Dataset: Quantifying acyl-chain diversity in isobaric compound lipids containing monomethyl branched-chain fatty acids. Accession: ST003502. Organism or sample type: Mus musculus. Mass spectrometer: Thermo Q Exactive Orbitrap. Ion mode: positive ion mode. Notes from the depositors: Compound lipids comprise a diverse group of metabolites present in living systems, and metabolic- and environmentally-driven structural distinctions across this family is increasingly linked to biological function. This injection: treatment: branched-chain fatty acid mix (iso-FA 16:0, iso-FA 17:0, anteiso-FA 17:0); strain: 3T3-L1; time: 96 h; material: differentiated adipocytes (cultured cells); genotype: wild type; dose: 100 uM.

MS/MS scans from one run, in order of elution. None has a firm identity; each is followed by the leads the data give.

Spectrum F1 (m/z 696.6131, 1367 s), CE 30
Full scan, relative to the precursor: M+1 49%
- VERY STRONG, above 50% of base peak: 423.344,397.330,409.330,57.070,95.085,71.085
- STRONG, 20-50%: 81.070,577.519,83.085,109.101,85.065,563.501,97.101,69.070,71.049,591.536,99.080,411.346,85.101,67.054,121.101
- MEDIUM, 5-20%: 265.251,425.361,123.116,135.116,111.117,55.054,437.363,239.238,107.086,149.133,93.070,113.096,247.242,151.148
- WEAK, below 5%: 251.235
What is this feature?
The ion is C42H82NO6+. (p = 0.99).
Peaks: 591.536 C41H69NO+•; 577.519 C37H69O4+ (loss of C5H13NO2); 563.501 C36H67O4+ (loss of C6H15NO2); 437.363 C27H49O4+; 425.361 C26H49O4+; 411.346 C25H47O4+; 409.330 C25H45O4+; 397.330 C24H45O4+; 265.251 C18H33O+; 251.235 C17H31O+; 247.242 C18H31+; 151.148 C11H19+; 149.133 C11H17+; 135.116 C10H15+; 123.116 C9H15+; 121.101 C9H13+; 113.096 C7H13O+; 111.117 C8H15+; 109.101 C8H13+; 107.086 C8H11+; 99.080 C6H11O+; 97.101 C7H13+; 95.085 C7H11+; 93.070 C7H9+; 85.101 C6H13+; 85.065 C5H9O+; 83.085 C6H11+; 81.070 C6H9+; 71.085 C5H11+; 71.049 C4H7O+; 69.070 C5H9+; 67.054 C5H7+; 57.070 C4H9+; 55.054 C4H7+

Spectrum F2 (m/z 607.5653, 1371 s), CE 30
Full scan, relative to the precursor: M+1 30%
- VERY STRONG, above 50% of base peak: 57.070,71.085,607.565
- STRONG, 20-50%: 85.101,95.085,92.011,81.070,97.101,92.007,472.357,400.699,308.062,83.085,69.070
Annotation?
Likely formula C39H76O5 ([M+H-H2O]+, ion C39H75O4+). (p = 0.82).
Peaks: 607.565 C39H75O4+ (precursor); 97.101 C7H13+; 95.085 C7H11+; 85.101 C6H13+; 83.085 C6H11+; 81.070 C6H9+; 71.085 C5H11+; 69.070 C5H9+; 57.070 C4H9+

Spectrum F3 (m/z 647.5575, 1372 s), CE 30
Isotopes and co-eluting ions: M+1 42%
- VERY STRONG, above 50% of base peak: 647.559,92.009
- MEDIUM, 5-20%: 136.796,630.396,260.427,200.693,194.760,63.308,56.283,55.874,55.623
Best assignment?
The ion is C39H76NaO5+. Another ion of the same compound would help confirm this.

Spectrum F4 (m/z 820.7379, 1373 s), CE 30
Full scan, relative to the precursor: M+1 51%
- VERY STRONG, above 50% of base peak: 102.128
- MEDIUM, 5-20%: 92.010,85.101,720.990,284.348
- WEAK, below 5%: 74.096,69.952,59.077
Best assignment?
Best ion formula, uncertain: C51H98NO6+. (p = 0.53).
Peaks: 85.101 C6H13+

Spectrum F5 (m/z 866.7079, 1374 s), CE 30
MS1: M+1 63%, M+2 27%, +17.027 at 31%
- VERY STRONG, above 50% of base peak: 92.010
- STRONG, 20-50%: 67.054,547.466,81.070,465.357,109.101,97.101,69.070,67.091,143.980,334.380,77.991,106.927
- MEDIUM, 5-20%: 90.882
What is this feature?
Fragments with one fitting formula: 109.101 C8H13+, 97.101 C7H13+, 81.070 C6H9+, 69.070 C5H9+, 67.054 C5H7+. No formula scored well. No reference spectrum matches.

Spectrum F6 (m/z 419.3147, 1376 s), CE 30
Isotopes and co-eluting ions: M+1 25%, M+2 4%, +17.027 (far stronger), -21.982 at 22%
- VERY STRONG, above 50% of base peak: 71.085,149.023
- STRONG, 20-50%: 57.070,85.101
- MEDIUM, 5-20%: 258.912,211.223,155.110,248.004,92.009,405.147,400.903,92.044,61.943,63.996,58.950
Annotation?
Best ion formula, uncertain: C26H43O4+. Another ion of the same compound would help confirm this. (p = 0.84).
Peaks: 149.023 C8H5O3+; 85.101 C6H13+; 71.085 C5H11+; 57.070 C4H9+

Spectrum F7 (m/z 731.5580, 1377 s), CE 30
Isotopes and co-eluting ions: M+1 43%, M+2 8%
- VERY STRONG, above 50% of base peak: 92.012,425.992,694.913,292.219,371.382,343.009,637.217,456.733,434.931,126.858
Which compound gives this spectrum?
The ion is C43H80KO6+. Another ion of the same compound would help confirm this. Some main peaks are unassigned, so the spectrum may be mixed.

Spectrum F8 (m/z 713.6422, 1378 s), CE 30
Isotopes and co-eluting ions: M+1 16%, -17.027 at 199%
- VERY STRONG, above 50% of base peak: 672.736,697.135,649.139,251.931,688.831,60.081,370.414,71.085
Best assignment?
Best ion formula, uncertain: C42H85N2O6+. Another ion of the same compound would help confirm this. Some main peaks are unassigned, so the spectrum may be mixed.

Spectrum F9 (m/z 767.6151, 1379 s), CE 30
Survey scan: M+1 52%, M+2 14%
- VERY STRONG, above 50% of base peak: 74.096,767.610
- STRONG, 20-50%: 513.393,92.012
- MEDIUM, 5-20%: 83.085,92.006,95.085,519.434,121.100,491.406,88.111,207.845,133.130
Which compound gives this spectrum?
Fragments with one fitting formula: 95.085 C7H11+, 83.085 C6H11+, 74.096 C4H12N+. No formula scored well. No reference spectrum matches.

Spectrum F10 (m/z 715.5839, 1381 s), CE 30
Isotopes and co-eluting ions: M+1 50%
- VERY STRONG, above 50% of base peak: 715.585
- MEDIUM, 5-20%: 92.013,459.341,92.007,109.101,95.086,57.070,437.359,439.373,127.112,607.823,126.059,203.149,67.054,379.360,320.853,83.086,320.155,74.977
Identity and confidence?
The ion is C43H80NaO6+. Another ion of the same compound would help confirm this.

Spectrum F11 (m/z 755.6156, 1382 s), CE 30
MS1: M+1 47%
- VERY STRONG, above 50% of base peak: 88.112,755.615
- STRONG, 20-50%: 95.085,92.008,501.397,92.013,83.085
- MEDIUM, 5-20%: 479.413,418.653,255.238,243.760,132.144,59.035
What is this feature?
The ion is C46H84NaO6+. Another ion of the same compound would help confirm this.

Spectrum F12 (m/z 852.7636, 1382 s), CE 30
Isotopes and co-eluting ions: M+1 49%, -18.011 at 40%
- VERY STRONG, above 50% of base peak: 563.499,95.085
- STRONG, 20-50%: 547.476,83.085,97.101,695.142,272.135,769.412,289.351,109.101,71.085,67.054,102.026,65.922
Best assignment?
Best ion formula, uncertain: C52H102NO7+. A better scan would help confirm this.

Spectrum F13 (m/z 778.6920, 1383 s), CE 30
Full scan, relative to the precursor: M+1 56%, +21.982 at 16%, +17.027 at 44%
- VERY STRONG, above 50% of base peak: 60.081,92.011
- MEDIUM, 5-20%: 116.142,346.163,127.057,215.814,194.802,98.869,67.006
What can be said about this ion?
Best ion formula, uncertain: C48H92NO6+. (p = 0.51)

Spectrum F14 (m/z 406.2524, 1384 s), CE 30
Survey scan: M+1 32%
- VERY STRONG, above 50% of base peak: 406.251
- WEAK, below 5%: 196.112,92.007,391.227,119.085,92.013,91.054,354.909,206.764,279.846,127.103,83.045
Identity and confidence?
[M+H]+ of C30H31N; best candidate, uncertain: diAMS, CC(C)(c1ccccc1)c1ccc(Nc2ccc(C(C)(C)c3ccccc3)cc2)cc1.

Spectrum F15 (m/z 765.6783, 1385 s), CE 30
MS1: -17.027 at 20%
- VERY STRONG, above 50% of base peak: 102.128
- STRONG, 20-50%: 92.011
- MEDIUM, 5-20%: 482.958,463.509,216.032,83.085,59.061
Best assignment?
Fragments with one fitting formula: 102.128 C6H16N+, 83.085 C6H11+, 59.061 C2H7N2+. No formula scored well. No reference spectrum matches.

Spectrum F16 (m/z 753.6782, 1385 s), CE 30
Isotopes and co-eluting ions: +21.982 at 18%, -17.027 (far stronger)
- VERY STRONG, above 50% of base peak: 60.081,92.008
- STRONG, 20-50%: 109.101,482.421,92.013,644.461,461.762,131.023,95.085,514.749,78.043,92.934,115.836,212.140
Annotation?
Best ion formula, uncertain: C46H90NO6+. What was isolated is the M+1 isotope of that ion.
